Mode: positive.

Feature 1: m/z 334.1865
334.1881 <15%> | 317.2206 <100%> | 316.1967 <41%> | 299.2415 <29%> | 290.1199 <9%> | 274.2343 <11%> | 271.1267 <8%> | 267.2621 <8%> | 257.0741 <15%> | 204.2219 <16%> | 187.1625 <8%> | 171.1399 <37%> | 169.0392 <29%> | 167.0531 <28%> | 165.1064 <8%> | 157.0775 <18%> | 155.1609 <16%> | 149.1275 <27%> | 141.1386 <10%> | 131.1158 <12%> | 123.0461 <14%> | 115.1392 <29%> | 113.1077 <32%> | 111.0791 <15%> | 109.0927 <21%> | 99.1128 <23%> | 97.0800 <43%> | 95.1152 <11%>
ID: Best ion formula, uncertain: C15H28NO7+. A better scan would help confirm this. Much of the strong signal is not assigned to this ion. RT = 1.3 min

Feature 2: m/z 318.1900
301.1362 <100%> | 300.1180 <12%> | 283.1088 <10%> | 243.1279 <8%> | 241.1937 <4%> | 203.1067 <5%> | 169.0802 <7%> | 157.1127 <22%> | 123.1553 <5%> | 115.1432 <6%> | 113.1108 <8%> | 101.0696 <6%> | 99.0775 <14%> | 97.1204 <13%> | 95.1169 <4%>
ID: The ion is C15H28NO6+. A better scan would help confirm this. Much of the strong signal is not assigned to this ion. RT = 1.4 min

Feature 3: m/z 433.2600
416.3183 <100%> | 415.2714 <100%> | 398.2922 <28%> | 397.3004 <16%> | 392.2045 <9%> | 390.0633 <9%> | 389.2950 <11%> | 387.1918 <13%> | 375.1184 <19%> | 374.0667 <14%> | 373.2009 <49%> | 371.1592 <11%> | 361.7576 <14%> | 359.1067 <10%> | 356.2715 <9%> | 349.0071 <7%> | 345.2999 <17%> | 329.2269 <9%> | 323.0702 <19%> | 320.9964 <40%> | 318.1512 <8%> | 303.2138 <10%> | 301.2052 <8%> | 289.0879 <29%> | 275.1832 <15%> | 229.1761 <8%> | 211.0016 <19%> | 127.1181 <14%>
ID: Best ion formula, uncertain: C25H37O6+. A better scan would help confirm this. Much of the strong signal is not assigned to this ion. RT = 1.5 min

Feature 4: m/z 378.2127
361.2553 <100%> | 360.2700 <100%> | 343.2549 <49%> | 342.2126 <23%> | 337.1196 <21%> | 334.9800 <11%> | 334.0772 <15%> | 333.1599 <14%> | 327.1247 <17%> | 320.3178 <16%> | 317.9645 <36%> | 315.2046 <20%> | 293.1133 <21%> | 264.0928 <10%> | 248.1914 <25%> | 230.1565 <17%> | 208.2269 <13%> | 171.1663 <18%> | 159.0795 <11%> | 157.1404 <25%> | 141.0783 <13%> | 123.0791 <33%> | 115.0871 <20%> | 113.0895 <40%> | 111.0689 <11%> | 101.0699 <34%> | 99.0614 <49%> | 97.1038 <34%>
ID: Best ion formula, uncertain: C17H32NO8+. A better scan would help confirm this. Much of the strong signal is not assigned to this ion. RT = 1.6 min

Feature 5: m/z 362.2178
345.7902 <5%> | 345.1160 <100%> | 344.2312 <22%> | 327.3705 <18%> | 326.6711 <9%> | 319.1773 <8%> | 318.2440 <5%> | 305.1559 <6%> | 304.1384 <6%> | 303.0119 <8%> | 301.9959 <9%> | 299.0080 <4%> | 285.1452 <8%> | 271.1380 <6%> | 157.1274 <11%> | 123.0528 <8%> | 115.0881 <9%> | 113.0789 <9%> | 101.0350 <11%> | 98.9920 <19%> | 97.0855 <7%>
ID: The ion is C17H32NO7+. A better scan would help confirm this. Much of the strong signal is not assigned to this ion. RT = 2.0 min

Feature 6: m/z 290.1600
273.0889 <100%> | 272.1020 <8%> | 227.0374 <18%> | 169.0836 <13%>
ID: The ion is C13H24NO6+. A better scan would help confirm this. Much of the strong signal is not assigned to this ion. RT = 2.1 min

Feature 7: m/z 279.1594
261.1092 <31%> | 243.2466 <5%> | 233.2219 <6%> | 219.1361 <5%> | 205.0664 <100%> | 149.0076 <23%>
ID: The ion is C16H23O4+. A better scan would help confirm this. Much of the strong signal is not assigned to this ion. RT = 2.1 min

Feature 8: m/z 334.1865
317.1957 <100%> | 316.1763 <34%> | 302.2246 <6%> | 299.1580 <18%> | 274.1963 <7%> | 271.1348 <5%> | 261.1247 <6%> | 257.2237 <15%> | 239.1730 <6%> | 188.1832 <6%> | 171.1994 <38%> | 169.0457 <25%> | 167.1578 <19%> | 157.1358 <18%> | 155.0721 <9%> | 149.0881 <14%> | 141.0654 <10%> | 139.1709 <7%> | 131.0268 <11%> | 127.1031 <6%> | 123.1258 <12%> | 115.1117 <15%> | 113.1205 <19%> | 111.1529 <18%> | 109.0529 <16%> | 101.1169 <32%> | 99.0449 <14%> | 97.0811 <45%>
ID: Precursor loses H2O to 316.1763. Low-mass fragments fit 115.1117 C7H15O+. RT = 2.2 min

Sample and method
Instrument: LTQ Velos ETD
Run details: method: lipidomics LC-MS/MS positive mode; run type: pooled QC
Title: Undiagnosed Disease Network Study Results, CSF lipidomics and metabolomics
